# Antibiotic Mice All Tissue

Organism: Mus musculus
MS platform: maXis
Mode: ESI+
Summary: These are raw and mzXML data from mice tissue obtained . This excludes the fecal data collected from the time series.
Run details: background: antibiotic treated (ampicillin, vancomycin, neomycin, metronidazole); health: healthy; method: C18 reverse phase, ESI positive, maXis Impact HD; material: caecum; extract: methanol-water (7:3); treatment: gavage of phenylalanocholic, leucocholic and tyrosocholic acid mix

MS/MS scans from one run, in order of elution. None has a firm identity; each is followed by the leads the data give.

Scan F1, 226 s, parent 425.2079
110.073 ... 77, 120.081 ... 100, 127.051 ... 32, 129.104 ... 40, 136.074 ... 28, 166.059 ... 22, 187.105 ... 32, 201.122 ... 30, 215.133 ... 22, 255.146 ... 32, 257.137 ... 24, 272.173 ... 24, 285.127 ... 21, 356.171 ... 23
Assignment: Unassigned.

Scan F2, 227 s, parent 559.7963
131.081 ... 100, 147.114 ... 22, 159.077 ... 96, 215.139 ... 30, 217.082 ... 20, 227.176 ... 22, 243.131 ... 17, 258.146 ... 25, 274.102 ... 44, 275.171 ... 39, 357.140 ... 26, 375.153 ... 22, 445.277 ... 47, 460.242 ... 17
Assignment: Unknown.

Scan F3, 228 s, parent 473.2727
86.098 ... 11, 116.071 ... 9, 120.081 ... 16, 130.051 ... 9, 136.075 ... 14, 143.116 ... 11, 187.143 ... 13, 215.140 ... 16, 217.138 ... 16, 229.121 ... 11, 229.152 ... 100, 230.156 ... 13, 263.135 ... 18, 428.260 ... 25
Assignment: Low-mass fragments fit 116.071 C5H10NO2+.

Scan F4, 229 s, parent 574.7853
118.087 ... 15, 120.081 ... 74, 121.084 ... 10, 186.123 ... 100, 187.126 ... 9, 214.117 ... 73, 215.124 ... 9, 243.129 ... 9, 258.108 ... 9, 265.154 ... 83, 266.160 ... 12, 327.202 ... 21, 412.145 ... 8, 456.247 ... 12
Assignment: Unassigned.

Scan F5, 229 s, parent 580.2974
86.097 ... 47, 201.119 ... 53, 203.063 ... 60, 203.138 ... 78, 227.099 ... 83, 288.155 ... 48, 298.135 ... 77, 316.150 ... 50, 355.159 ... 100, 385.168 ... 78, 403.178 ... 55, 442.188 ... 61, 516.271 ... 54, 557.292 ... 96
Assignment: Low-mass fragments fit 86.097 C5H12N+.

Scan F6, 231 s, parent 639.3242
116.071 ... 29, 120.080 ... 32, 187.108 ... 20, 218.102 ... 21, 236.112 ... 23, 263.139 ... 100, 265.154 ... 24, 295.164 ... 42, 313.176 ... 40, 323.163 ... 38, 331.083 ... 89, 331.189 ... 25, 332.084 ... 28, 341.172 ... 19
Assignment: Best ion formula, uncertain: C30H47N4O11+. A better scan would help confirm this.
Peak formulas, by exact mass: 116.071: C5H10NO2+; 187.108: C11H13N3+•; 218.102: C9H16NO5+; 236.112: C9H18NO6+; 265.154: C14H21N2O3+; 295.164: C15H23N2O4+; 323.163: C21H23O3+

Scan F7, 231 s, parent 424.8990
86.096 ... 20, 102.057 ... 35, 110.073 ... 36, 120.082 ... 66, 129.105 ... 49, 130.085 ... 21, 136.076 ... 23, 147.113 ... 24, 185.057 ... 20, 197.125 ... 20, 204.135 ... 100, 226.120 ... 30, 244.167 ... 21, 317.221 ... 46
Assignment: Low-mass fragments fit 86.096 C5H12N+.

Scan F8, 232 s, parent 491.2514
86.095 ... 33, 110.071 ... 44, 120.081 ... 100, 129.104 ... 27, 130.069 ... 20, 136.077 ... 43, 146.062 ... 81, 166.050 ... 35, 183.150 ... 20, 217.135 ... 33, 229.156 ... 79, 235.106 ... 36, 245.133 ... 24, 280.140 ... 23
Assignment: Best ion formula, uncertain: C24H35N4O7+. A better scan would help confirm this.

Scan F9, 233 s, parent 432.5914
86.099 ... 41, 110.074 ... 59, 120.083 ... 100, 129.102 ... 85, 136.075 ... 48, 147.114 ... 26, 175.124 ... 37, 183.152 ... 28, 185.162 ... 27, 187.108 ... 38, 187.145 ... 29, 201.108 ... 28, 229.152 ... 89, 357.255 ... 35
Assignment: Low-mass fragments fit 129.102 C6H13N2O+.

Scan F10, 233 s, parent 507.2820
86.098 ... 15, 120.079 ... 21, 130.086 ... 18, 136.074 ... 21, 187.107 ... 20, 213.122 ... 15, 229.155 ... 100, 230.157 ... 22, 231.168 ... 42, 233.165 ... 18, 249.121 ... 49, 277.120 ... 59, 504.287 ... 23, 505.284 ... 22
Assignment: Best ion formula, uncertain: C25H39N4O7+.
Peak formulas, by exact mass: 130.086: C6H12NO2+; 136.074: C6H8N4+•; 187.107: C8H15N2O3+; 213.122: C10H17N2O3+; 229.155: C11H21N2O3+; 231.168: C11H23N2O3+; 249.121: C13H17N2O3+; 277.120: C19H17O2+

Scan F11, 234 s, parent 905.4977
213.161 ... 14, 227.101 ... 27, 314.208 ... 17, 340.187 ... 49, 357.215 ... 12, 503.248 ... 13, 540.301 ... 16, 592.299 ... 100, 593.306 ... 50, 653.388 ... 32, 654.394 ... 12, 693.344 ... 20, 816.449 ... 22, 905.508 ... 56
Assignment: Best ion formula, uncertain: C43H69N8O13+.
Peak formulas, by exact mass: 213.161: C16H21+; 592.299: C33H42N3O7+; 816.449: C40H62N7O11+

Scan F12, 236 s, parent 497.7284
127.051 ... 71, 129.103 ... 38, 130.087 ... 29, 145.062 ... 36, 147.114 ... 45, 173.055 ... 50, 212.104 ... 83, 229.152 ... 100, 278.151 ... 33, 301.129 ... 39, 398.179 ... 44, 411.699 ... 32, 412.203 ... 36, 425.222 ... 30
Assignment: No annotation.

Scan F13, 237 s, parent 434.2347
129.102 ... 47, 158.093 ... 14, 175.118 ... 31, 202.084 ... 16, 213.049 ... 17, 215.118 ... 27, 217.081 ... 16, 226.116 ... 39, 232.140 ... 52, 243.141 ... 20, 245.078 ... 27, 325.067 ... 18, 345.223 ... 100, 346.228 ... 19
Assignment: Low-mass fragments fit 129.102 C6H13N2O+.

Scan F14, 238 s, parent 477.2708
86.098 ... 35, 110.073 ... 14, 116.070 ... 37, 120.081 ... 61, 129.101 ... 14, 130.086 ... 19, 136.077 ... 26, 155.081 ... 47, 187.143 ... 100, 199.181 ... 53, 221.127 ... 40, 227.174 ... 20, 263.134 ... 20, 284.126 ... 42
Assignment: Best ion formula, uncertain: C24H37N4O6+. A better scan would help confirm this.
Peak formulas, by exact mass: 116.070: C5H10NO2+; 129.101: C6H13N2O+; 130.086: C6H12NO2+; 155.081: C7H11N2O2+; 187.143: C9H19N2O2+; 221.127: C12H17N2O2+; 227.174: C12H23N2O2+; 263.134: C9H19N4O5+; 284.126: C17H18NO3+

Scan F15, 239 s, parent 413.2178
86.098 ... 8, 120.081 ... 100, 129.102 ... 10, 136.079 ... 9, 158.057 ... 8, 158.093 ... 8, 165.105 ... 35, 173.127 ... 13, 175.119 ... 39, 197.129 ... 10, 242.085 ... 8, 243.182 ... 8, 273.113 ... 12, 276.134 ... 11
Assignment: Best ion formula, uncertain: C22H29N4O4+.
Peak formulas, by exact mass: 129.102: C6H13N2O+; 173.127: C8H17N2O2+; 197.129: C10H17N2O2+; 273.113: C19H15NO+•; 276.134: C14H18N3O3+
